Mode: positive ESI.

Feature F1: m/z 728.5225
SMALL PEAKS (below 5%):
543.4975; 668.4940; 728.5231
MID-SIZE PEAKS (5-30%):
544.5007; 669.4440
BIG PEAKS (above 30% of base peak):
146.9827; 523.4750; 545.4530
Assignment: C38H76NNaO8P+; most likely C38H76NO8P as [M+Na]+. No structure assigned. Class: Glycerophospholipids. Estimated probability 0.90. Elutes at 18.5 min.
Annotated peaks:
m/z 146.9827 C2H5NaO4P+
m/z 523.4750 C33H63O4+
m/z 728.5231 C38H76NNaO8P+ (precursor)

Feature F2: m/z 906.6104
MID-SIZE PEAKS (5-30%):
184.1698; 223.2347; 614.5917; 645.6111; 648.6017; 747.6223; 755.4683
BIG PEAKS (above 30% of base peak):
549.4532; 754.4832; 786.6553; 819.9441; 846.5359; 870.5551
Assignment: Ion formula probably C47H89NO13P+. Another ion of the same compound would help confirm this. Elutes at 18.6 min.

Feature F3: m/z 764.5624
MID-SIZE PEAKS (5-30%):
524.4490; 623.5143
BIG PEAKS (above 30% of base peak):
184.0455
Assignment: Ion formula probably C44H79NO7P+. This scan alone may not settle the call. Elutes at 18.6 min.

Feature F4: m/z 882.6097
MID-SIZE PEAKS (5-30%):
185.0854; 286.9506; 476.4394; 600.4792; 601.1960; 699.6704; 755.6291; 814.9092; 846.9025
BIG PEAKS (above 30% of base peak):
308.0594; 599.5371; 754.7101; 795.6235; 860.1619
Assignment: Ion formula probably C45H89NO13P+. Another ion of the same compound would help confirm this. Elutes at 18.8 min.

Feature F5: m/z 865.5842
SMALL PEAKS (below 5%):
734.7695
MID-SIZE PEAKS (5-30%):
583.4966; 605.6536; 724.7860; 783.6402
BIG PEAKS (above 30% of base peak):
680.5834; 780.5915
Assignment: Ion formula probably C45H86O13P+. Another ion of the same compound would help confirm this. Elutes at 18.9 min.

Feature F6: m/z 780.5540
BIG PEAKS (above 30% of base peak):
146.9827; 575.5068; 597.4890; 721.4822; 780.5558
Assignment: C42H80NNaO8P+; most likely C42H80NO8P as [M+Na]+. No structure assigned. Estimated probability 0.83. Elutes at 18.9 min.
Annotated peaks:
m/z 146.9827 C2H5NaO4P+
m/z 575.5068 C37H67O4+
m/z 721.4822 C39H71NaO8P+ loss of C3H9N
m/z 780.5558 C42H80NNaO8P+ (precursor)

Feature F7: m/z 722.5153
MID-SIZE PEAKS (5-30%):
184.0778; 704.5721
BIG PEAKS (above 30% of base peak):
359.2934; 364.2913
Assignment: Ion formula probably C41H73NO7P+. This scan alone may not settle the call. Estimated probability 0.72. Elutes at 19.1 min.

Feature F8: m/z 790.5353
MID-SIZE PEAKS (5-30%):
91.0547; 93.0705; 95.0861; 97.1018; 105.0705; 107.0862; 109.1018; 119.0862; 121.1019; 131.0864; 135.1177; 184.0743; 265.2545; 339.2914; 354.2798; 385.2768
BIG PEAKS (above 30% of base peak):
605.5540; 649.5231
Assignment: Low-mass fragments fit 135.1177 C10H15+, 131.0864 C10H11+, 121.1019 C9H13+, 119.0862 C9H11+, 109.1018 C8H13+, 107.0862 C8H11+, 105.0705 C8H9+, 97.1018 C7H13+, 95.0861 C7H11+, 93.0705 C7H9+, 91.0547 C7H7+. Formula: undetermined. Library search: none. Elutes at 19.1 min.

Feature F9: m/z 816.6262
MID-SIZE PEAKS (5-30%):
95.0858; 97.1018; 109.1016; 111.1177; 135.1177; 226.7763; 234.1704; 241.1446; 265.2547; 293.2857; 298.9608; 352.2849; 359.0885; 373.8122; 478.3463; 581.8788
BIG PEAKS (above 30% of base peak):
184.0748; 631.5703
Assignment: Low-mass fragments fit 135.1177 C10H15+, 111.1177 C8H15+, 109.1016 C8H13+, 97.1018 C7H13+, 95.0858 C7H11+. Formula: undetermined. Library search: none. Elutes at 19.3 min.

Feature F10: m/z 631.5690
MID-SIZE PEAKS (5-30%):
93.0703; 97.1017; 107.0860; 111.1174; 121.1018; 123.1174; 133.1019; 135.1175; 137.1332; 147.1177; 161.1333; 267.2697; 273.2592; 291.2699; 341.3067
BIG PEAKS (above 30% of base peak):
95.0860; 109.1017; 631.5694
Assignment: C41H75O4+; most likely C41H76O5 as [M+H-H2O]+. No structure assigned. Class: Glycerolipids. Estimated probability 0.90. Elutes at 19.4 min.
Annotated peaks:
m/z 93.0703 C7H9+
m/z 95.0860 C7H11+
m/z 97.1017 C7H13+
m/z 107.0860 C8H11+
m/z 109.1017 C8H13+
m/z 111.1174 C8H15+
m/z 121.1018 C9H13+
m/z 123.1174 C9H15+
m/z 133.1019 C10H13+
m/z 135.1175 C10H15+
m/z 137.1332 C10H17+
m/z 147.1177 C11H15+
m/z 161.1333 C12H17+
m/z 267.2697 C18H35O+
m/z 273.2592 C20H33+
m/z 291.2699 C20H35O+
m/z 341.3067 C21H41O3+
m/z 631.5694 C41H75O4+ (precursor)

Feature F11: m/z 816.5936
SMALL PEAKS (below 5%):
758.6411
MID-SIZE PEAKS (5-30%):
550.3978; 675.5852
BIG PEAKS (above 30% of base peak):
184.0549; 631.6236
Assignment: Ion formula probably C48H83NO7P+. This scan alone may not settle the call. Some main peaks are unassigned, so the spectrum may be mixed. Elutes at 19.5 min.

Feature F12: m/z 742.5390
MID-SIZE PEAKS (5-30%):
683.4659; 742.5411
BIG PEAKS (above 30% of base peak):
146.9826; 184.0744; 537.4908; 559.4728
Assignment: Likely the lipid PC 31:0 (C39H78NO8P, [M+Na]+). Estimated probability 0.82. Elutes at 19.5 min.
Annotated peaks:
m/z 146.9826 C2H5NaO4P+
m/z 537.4908 C34H65O4+
m/z 559.4728 C34H64NaO4+ loss of C5H14NO4P
m/z 683.4659 C36H69NaO8P+ loss of C3H9N
m/z 742.5411 C39H78NNaO8P+ (precursor)

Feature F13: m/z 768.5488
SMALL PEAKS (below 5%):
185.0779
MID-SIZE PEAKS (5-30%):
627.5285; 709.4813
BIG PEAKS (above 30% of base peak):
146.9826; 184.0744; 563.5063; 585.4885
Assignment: Ion formula probably C43H77NO8P+. The selected precursor is its M+2 isotope peak. Elutes at 19.5 min.

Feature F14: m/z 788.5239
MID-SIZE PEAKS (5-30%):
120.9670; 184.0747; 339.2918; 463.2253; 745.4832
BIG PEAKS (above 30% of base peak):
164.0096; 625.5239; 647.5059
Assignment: Ion formula probably C43H76NNaO8P+. Class: Glycerophospholipids. Estimated probability 0.84. Elutes at 19.5 min.
Annotated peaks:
m/z 164.0096 C2H8NNaO4P+
m/z 339.2918 C21H39O3+
m/z 463.2253 C23H37NaO6P+
m/z 625.5239 C41H69O4+ loss of C2H7NNaO4P
m/z 745.4832 C41H71NaO8P+ loss of C2H5N

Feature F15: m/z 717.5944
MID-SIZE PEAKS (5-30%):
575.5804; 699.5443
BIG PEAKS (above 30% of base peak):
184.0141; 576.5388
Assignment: C40H82N2O6P+; most likely C40H81N2O6P as [M+H]+. No structure assigned. Estimated probability 0.77. Elutes at 19.6 min.
Annotated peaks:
m/z 575.5804 C39H75O2+ loss of CH7N2O4P
m/z 576.5388 C37H70NO3+ loss of C3H12NO3P

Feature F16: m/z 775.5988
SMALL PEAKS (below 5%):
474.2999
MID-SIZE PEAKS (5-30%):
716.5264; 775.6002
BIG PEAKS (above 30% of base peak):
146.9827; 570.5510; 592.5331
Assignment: Ion formula probably C42H84N2O8P+. Class: Glycerophospholipids. This scan alone may not settle the call. Estimated probability 0.90. Elutes at 19.6 min.
Annotated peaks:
m/z 474.2999 C24H45NO6P+
m/z 592.5331 C37H70NO4+ loss of C5H14NO4P
m/z 716.5264 C39H75NO8P+ loss of C3H9N
m/z 775.6002 C42H84N2O8P+ (precursor)

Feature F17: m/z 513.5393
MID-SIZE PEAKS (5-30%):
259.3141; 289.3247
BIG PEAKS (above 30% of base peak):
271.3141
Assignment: Likely inorganic or metal-containing ion. This scan alone may not settle the call. Estimated probability 0.78. Elutes at 19.8 min.

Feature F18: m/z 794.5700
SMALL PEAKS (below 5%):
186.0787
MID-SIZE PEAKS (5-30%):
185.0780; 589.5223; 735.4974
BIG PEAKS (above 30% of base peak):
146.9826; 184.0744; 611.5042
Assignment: Ion formula probably C43H82NNaO8P+. Class: Glycerophospholipids. Estimated probability 0.67. Elutes at 20.0 min.
Annotated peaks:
m/z 146.9826 C2H5NaO4P+
m/z 735.4974 C40H73NaO8P+ loss of C3H9N

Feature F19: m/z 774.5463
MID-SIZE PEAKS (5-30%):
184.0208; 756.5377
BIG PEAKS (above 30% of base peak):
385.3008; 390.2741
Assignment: Ion formula probably C45H77NO7P+. This scan alone may not settle the call. Elutes at 20.0 min.

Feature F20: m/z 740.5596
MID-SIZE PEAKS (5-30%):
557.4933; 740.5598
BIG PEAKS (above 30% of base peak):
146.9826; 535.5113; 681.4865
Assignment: A weak lead: PC O-32:1, C40H80NO7P, [M+Na]+. Estimated probability 0.55. Elutes at 20.1 min.
Annotated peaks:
m/z 146.9826 C2H5NaO4P+
m/z 535.5113 C35H67O3+
m/z 557.4933 C35H66NaO3+ loss of C5H14NO4P
m/z 681.4865 C37H71NaO7P+ loss of C3H9N
m/z 740.5598 C40H80NNaO7P+ (precursor)

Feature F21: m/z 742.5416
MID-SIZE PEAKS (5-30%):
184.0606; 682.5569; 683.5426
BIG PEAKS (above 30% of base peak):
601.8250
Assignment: Ion formula probably C41H77NO8P+. Some main peaks are unassigned, so the spectrum may be mixed. Elutes at 20.1 min.

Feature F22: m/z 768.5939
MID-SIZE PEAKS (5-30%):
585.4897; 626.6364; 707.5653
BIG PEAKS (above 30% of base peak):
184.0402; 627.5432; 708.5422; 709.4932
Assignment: Ion formula probably C44H83NO7P+. This scan alone may not settle the call. Elutes at 20.2 min.

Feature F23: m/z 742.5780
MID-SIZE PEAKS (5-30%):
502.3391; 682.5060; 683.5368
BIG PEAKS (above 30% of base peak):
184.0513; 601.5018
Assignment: Ion formula probably C42H81NO7P+. Elutes at 20.2 min.

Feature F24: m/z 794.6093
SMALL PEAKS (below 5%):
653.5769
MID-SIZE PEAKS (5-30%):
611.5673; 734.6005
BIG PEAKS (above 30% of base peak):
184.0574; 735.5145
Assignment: Ion formula probably C46H85NO7P+. This scan alone may not settle the call. Elutes at 20.3 min.

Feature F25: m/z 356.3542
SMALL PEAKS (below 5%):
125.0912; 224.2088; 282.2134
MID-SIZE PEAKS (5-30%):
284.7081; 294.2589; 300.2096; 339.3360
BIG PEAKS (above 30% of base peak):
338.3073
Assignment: Composition C22H46NO2+; not identified further. Some main peaks are unassigned, so the spectrum may be mixed. Elutes at 20.3 min.

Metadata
Species: Homo sapiens
Acquired on: LTQ Orbitrap Velos
Preparation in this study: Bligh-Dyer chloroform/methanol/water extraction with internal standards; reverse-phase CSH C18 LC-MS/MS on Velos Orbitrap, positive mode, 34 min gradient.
Sample: strain: HEK293T; treatment: viral protein NSP5 plasmid; time: 48 h; material: cells
Data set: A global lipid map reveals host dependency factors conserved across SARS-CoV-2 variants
